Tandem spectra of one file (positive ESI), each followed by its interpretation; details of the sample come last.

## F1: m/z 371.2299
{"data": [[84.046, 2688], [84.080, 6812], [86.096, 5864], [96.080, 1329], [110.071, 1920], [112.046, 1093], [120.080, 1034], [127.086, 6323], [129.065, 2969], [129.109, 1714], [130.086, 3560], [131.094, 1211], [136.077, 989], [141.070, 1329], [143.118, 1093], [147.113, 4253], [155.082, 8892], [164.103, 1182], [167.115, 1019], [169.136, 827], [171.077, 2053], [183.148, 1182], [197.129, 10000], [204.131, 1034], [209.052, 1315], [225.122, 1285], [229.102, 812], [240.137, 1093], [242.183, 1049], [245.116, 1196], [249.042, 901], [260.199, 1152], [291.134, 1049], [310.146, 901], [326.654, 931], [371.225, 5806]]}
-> By mass alone: 147.113 C6H15N2O2+, 143.118 C7H15N2O+, 141.070 C11H9+, 110.071 C5H8N3+, 96.080 C6H10N+, 86.096 C5H12N+, 84.080 C5H10N+. Often a marker: 110.071 (histidine immonium), 86.096 (leucine or isoleucine immonium), 84.080 (lysine or pipecolate immonium); isomers are possible. tR 95 s.

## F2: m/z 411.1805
{"data": [[84.045, 1372, "C4H6NO+"], [84.082, 3511], [86.098, 1296], [96.046, 1027], [114.091, 1843, "C6H12NO+"], [120.082, 1313], [127.038, 951], [129.101, 1372, "C6H13N2O+"], [136.075, 892, "C8H10NO+"], [138.090, 791, "C8H12NO+"], [150.061, 1927], [150.091, 5254, "C9H12NO+"], [154.087, 1700, "C8H12NO2+"], [161.068, 808], [166.086, 1642, "C9H12NO2+"], [180.101, 1506, "C10H14NO2+"], [182.118, 2627, "C10H16NO2+"], [198.113, 5093, "C10H16NO3+"], [216.123, 10000, "C10H18NO4+"], [217.125, 926], [228.069, 2507], [231.063, 800], [234.128, 1229], [244.132, 1145, "C15H18NO2+"], [249.128, 1936, "C10H21N2O3S+"], [258.081, 1119], [262.143, 842, "C15H20NO3+"], [276.089, 1482, "C11H18NO5S+"], [311.141, 808, "C15H23N2O3S+"], [327.136, 5625, "C15H23N2O4S+ loss of CH8O4"], [339.131, 892], [357.149, 1759, "C16H25N2O5S+ loss of 3 H2O"], [365.178, 817], [375.159, 2222, "C16H27N2O6S+ loss of 2 H2O"], [376.169, 934], [409.209, 1044]]}
-> Ion C16H31N2O8S+, likely [M+H]+ of C16H30N2O8S; structure open. (p = 0.85). tR 83 s.
Candidates for C16H30N2O8S [M+H]+, with the chance of each: 0.09 CSCCC(NC(=O)C(NCC(=O)C(O)C(O)C(O)CO)C(C)C)C(=O)O (in silico); 0.04 CSCCC(NC(=O)C(NCC1(O)OCC(O)C(O)C1O)C(C)C)C(=O)O (in silico); 0.87 other

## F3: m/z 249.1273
{"data": [[83.059, 1060], [84.081, 6133, "C5H10N+"], [85.042, 919], [85.084, 1520], [86.097, 3940, "C5H12N+"], [88.058, 1855], [95.049, 954, "C6H7O+"], [97.043, 989], [98.026, 919], [104.053, 10000, "C4H10NS+"], [107.046, 1201], [110.025, 1766, "C5H4NO2+"], [110.071, 4382], [113.108, 3286, "C6H13N2+"], [114.109, 3198], [120.083, 2844], [127.037, 1466], [129.103, 1395, "C6H13N2O+"], [130.050, 1626, "C5H8NO3+"], [130.066, 1591, "C9H8N+"], [133.032, 8110, "C5H9O2S+"], [136.071, 1643], [140.083, 1520], [141.105, 1785], [142.106, 4683], [145.081, 954], [150.058, 6821, "C5H12NO2S+ loss of C5H9NO"], [151.062, 1078], [155.120, 1608], [158.072, 1395], [160.089, 1060], [166.089, 1219, "C6H16NO2S+ loss of C4H5NO"], [167.087, 4133], [168.093, 1520], [195.081, 1149, "C6H15N2O3S+ loss of C4H6"], [231.124, 1431]]}
-> Ion C10H21N2O3S+, likely [M+H]+ of C10H20N2O3S; structure open. Class: Carboxylic acids and derivatives. A better scan would help confirm this. (p = 0.78). tR 73 s.

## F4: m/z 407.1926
{"data": [[82.066, 1658], [84.081, 3289, "C5H10N+"], [86.096, 2059, "C5H12N+"], [91.054, 1064, "C7H7+"], [96.044, 1422, "C5H6NO+"], [97.027, 1344, "C3H3N3O+•"], [98.061, 1239], [100.021, 837], [110.072, 1274], [120.081, 1108, "C8H10N+"], [126.057, 995], [129.103, 934], [130.048, 873], [136.076, 6494, "C8H10NO+"], [147.047, 1361], [147.077, 10000, "C5H11N2O3+"], [150.092, 2068, "C9H12NO+"], [180.106, 960], [182.122, 803], [183.106, 1143], [195.085, 899], [195.149, 1832, "C11H19N2O+"], [198.118, 1492], [212.091, 1108, "C10H14NO4+"], [216.129, 951], [227.100, 3105], [229.125, 916], [233.129, 1710, "C13H17N2O2+"], [244.129, 9058, "C10H18N3O4+"], [245.133, 1580], [258.082, 890], [261.122, 881, "C14H17N2O3+"], [294.138, 969], [320.193, 925], [321.202, 1859], [327.135, 1666, "C18H19N2O4+ loss of CH8N2O2"]]}
-> Ion C19H27N4O6+, likely [M+H]+ of C19H26N4O6; structure open. (p = 0.78). tR 84 s.
Candidates, with the chance of each: 0.32 Tyr-Pro-Gln, NC(=O)CCC(NC(=O)C1CCCN1C(=O)C(N)Cc1ccc(O)cc1)C(=O)O as [M+H]+; 0.03 tyrosylaspartyllysine, NCCCCC(NC(=O)C(CC(=O)O)NC(=O)C(N)Cc1ccc(O)cc1)C(=O)O as [M+H-H2O]+; 0.65 other

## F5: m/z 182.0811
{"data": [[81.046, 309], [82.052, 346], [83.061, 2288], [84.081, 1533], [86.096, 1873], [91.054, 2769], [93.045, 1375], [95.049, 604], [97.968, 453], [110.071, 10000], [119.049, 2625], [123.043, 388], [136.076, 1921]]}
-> Ion C9H12NO3+, likely [M+H]+ of C9H11NO3; structure open. tR 62 s.

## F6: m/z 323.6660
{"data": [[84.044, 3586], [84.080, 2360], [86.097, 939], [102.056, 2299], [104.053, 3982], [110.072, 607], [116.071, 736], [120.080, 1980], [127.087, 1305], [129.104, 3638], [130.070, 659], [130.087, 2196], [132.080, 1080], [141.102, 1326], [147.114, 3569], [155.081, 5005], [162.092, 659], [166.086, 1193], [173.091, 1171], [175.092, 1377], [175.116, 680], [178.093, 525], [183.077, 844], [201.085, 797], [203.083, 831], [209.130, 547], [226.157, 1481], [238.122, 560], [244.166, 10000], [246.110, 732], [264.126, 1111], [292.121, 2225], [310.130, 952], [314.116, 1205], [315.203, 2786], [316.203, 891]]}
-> By mass alone: 120.080 C8H10N+, 116.071 C5H10NO2+, 102.056 C4H8NO2+, 86.097 C5H12N+, 84.080 C5H10N+, 84.044 C4H6NO+. Often a marker: 120.080 (phenylalanine immonium), 84.080 (lysine or pipecolate immonium), 84.044 (glutamate or glutamine fragment); isomers are possible. tR 71 s.

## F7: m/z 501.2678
{"data": [[86.097, 3367, "C5H12N+"], [116.072, 912], [125.075, 677], [150.091, 1317, "C9H12NO+"], [157.134, 6968, "C8H17N2O+"], [185.129, 3069, "C9H17N2O2+"], [186.131, 804], [195.080, 882, "C14H11O+"], [198.111, 828], [203.103, 10000, "C8H15N2O4+"], [204.107, 1335], [207.109, 689, "C6H15N4O4+"], [213.086, 815, "C9H13N2O4+"], [216.123, 2585], [225.123, 942, "C11H17N2O3+"], [228.137, 912], [229.116, 689], [230.136, 1976], [237.096, 852], [241.083, 2954], [246.096, 925], [279.134, 2834, "C14H19N2O4+"], [281.153, 1227], [282.103, 634, "C7H16N5O7+"], [283.092, 3367, "C12H15N2O6+"], [284.105, 677], [299.134, 719, "C12H19N4O5+"], [299.167, 1166, "C8H23N6O6+"], [300.121, 1801, "C14H20O7+•"], [307.131, 1643], [309.145, 671, "C15H21N2O5+"], [317.147, 1238], [322.140, 646, "C15H20N3O5+"], [327.154, 900, "C15H23N2O6+"], [441.206, 701], [455.183, 786]]}
-> Ion C21H37N6O8+, likely [M+H]+ of C21H36N6O8; structure open. (p = 0.90). tR 93 s.

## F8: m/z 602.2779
{"data": [[84.081, 1201, "C5H10N+"], [86.059, 2172], [86.096, 2107, "C5H12N+"], [110.070, 1060], [116.072, 869], [129.101, 1201, "C6H13N2O+"], [130.051, 1482], [143.080, 1124], [144.082, 932, "C10H10N+"], [147.077, 3562, "C5H11N2O3+"], [156.079, 970], [171.076, 10000, "C7H11N2O3+"], [172.083, 830, "C5H10N5O2+"], [188.099, 1915], [189.081, 804], [229.154, 817, "C11H21N2O3+"], [253.099, 958], [256.176, 1290, "C11H22N5O2+"], [260.159, 4048], [268.087, 907, "C18H10N3+"], [284.163, 4609, "C14H18N7+"], [285.122, 817], [285.161, 2338, "C17H21N2O2+"], [286.105, 869, "C12H12N7O2+"], [290.003, 920], [343.125, 2146], [405.166, 1009, "C20H25N2O7+"], [412.214, 817, "C13H30N7O8+"], [426.214, 830], [430.227, 7676], [431.233, 894], [456.207, 2375], [457.120, 907, "C17H21N4O11+"], [457.202, 869], [479.233, 869, "C19H35N4O10+"], [600.325, 1737]]}
-> Ion C24H40N7O11+, likely [M+H]+ of C24H39N7O11; structure open. Class: Carboxylic acids and derivatives. A better scan would help confirm this. (p = 0.88). tR 96 s.

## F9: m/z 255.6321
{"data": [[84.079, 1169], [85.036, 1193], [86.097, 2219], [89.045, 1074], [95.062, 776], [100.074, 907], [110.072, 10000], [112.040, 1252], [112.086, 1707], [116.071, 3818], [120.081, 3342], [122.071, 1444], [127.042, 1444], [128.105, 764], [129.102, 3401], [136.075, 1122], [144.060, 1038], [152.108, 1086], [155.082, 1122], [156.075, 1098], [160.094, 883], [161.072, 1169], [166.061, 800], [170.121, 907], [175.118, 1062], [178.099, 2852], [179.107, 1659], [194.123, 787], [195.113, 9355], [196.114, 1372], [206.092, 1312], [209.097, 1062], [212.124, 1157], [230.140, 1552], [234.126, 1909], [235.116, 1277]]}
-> No confident match or formula. tR 71 s.

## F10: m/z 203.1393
{"data": [[77.038, 304], [84.081, 1099, "C5H10N+"], [85.082, 474], [86.097, 10000, "C5H12N+"], [87.099, 741], [91.055, 382], [97.007, 322], [109.048, 322], [120.081, 540, "C8H10N+ loss of CH9NO3"], [129.102, 370], [132.101, 2070], [144.925, 401]]}
-> Ion C9H19N2O3+, likely [M+H]+ of C9H18N2O3; structure open. Class: Carboxylic acids and derivatives. A better scan would help confirm this. (p = 0.80). tR 69 s.

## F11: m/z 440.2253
{"data": [[84.046, 486], [84.080, 698, "C5H10N+"], [86.096, 503, "C5H12N+"], [110.069, 721], [113.074, 542], [115.087, 385, "C5H11N2O+"], [116.071, 450, "C5H10NO2+"], [120.080, 519, "C8H10N+"], [127.085, 414], [129.103, 992], [130.049, 568, "C5H8NO3+"], [136.077, 1110], [140.081, 937, "C6H10N3O+"], [141.085, 405], [148.062, 476, "C6H6N5+"], [158.092, 1367, "C6H12N3O2+"], [169.060, 473, "C7H9N2O3+"], [169.108, 421, "C7H13N4O+"], [175.119, 999, "C6H15N4O2+"], [192.076, 339], [195.083, 532], [212.140, 754, "C10H18N3O2+"], [213.123, 744, "C10H17N2O3+"], [226.121, 392], [230.146, 437], [237.133, 1410, "C10H21O6+"], [238.120, 548], [255.146, 4092, "C11H19N4O3+"], [256.149, 561], [266.114, 294, "C12H16N3O4+"], [272.174, 356], [298.098, 320], [312.168, 519], [396.231, 369], [423.197, 698, "C18H27N6O6+ loss of NH3"], [440.225, 10000, "C18H30N7O6+ (precursor)"]]}
-> Ion C18H30N7O6+, likely [M+H]+ of C18H29N7O6; structure open. (p = 0.82). tR 62 s.
Candidates for C18H29N7O6 [M+H]+, with the chance of each: 0.12 N=C(N)NCCCC(NC(=O)C1CCCN1C(=O)CNC(=O)C1CCC(=O)N1)C(=O)O (in silico); 0.88 other

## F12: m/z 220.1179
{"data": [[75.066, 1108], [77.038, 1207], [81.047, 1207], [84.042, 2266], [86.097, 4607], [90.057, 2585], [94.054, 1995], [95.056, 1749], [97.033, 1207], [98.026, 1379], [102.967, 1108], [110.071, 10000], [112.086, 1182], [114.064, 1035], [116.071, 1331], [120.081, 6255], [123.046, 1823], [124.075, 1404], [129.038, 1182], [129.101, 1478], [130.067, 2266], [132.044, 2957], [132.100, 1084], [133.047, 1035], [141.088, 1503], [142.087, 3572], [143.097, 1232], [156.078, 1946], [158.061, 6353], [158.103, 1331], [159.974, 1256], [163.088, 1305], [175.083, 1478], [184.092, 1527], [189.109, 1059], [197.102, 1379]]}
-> Best ion formula, uncertain: C9H18NO5+. Much of the strong signal is not assigned to this ion. tR 89 s.

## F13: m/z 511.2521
{"data": [[86.060, 615, "C4H8NO+"], [86.097, 536, "C5H12N+"], [110.073, 645], [127.087, 10000, "C6H11N2O+"], [128.089, 691], [143.080, 677], [155.082, 5615, "C7H11N2O2+"], [156.086, 476], [164.108, 691, "C10H14NO+"], [165.063, 747], [171.078, 912], [187.108, 4255, "C8H15N2O3+"], [188.113, 585], [194.120, 1484], [212.127, 645], [217.081, 489], [221.128, 731, "C12H17N2O2+"], [230.140, 1802], [244.130, 1606], [250.123, 1448, "C17H16NO+"], [268.129, 2235, "C12H18N3O4+"], [269.137, 575], [278.150, 608, "C14H20N3O3+"], [295.091, 608], [306.144, 1792, "C15H20N3O4+"], [325.151, 1015, "C14H21N4O5+"], [357.176, 2715, "C15H25N4O6+"], [358.174, 466], [420.173, 922], [425.203, 883, "C19H29N4O7+ loss of C3H6N2O"], [426.200, 536], [437.200, 628], [438.198, 493, "C19H28N5O7+ loss of C3H7NO"], [454.231, 1680, "C20H32N5O7+ loss of C2H3NO"], [455.222, 585], [511.250, 1531, "C22H35N6O8+ (precursor)"]]}
-> Tentatively CC(NC(=O)C1CCCN1C(=O)CNC(=O)C1CC(O)CN1C(=O)C1CCCN1C(=O)CN)C(=O)O or a related isomer (C22H34N6O8, [M+H]+). Class: Polypeptides. (p = 0.68). tR 72 s.
Candidates for C22H34N6O8 [M+H]+, with the chance of each: 0.68 CC(NC(=O)C1CCCN1C(=O)CNC(=O)C1CC(O)CN1C(=O)C1CCCN1C(=O)CN)C(=O)O; 0.32 other

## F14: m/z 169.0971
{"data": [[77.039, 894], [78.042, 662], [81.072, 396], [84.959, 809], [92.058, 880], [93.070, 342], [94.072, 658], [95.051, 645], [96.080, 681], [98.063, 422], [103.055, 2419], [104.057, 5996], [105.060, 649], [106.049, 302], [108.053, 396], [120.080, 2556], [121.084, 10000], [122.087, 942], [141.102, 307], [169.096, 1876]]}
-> Best ion formula, uncertain: C8H13N2O2+. tR 74 s.

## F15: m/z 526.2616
{"data": [[86.097, 2825, "C5H12N+"], [110.072, 10000, "C5H8N3+"], [136.077, 1167], [155.086, 535, "C12H11+"], [156.078, 1174], [166.059, 986], [169.062, 690, "C7H9N2O3+"], [181.109, 780, "C8H13N4O+"], [187.073, 1019, "C8H7N6+"], [187.107, 1102, "C8H15N2O3+"], [196.138, 1167], [209.101, 709], [214.088, 600], [217.116, 1619], [227.114, 5312], [228.120, 542], [230.144, 748], [234.123, 845, "C12H16N3O2+"], [239.151, 767, "C11H19N4O2+"], [242.117, 696, "C15H16NO2+"], [243.133, 612, "C11H19N2O4+"], [244.173, 600], [261.118, 671], [280.119, 1129], [285.107, 529, "C12H17N2O6+"], [293.149, 638, "C15H21N2O4+"], [321.149, 922], [341.217, 619], [391.218, 587], [397.209, 587, "C18H29N4O6+"], [407.187, 574, "C14H27N6O8+"], [409.211, 793], [437.213, 909, "C19H29N6O6+ loss of C3H7NO2"], [440.198, 877], [474.194, 535], [492.203, 606]]}
-> Tentatively CC(C)CC(NC(=O)CNC(=O)C(N)CCC(=O)O)C(=O)NC(Cc1cnc[nH]1)C(=O)NC(C)C(=O)O or a related isomer (C22H35N7O8, [M+H]+). Class: Polypeptides. (p = 0.50). tR 93 s.
Candidates for C22H35N7O8 [M+H]+, with the chance of each: 0.12 CC(C)CC(NC(=O)CNC(=O)C(N)CCC(=O)O)C(=O)NC(Cc1cnc[nH]1)C(=O)NC(C)C(=O)O; 0.88 other

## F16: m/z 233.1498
{"data": [[84.043, 2019], [84.081, 2566, "C5H10N+"], [86.097, 10000, "C5H12N+"], [90.948, 845], [95.061, 798, "C5H7N2+"], [99.072, 782], [110.072, 3005], [110.095, 782], [110.954, 641], [119.049, 673, "C8H7O+"], [120.079, 1299], [126.125, 876], [127.094, 829], [129.104, 2191], [130.065, 829, "C9H8N+"], [131.092, 657], [131.972, 688], [132.102, 2222, "C6H14NO2+"], [133.091, 673], [138.066, 798], [142.122, 657, "C8H16NO+ loss of C2H5NO3"], [151.023, 626], [152.987, 735], [155.121, 829], [158.089, 1205], [159.094, 735], [163.109, 704], [166.058, 767], [170.030, 657], [172.087, 829], [173.101, 782], [174.058, 673], [175.125, 845], [187.147, 1064], [209.104, 657], [224.159, 751]]}
-> Ion C10H21N2O4+, likely [M+H]+ of C10H20N2O4; structure open. (p = 0.79). tR 72 s.

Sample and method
Source: Bacteroides fragilis
MS platform: maXis
Run details: material: bacterial culture; medium: reinforced clostridial medium with bile salts; time: 72 h anaerobic incubation; strain: Bacteroides fragilis CL07T00C01; extract: methanol; method: polar C18 reverse phase, positive ESI, maXis Q-ToF
Dataset: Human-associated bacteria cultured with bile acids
